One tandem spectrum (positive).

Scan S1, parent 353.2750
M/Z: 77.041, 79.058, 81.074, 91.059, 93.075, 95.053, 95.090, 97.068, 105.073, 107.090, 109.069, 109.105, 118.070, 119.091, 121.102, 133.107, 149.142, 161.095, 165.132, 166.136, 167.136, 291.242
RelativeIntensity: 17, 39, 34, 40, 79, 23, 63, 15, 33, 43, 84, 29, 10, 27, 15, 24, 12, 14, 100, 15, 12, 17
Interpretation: Small ions: 121.102 C9H13+. Eluted at 9.4 min.

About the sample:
Organism: Gaeumannomyces graminis
MS platform: Xevo G2 Q-Tof
Preparation in this study: Extracts from agar cultures analysed by LC-MS on a Xevo G2 Q-Tof, centroid data; three injections per sample.
Title: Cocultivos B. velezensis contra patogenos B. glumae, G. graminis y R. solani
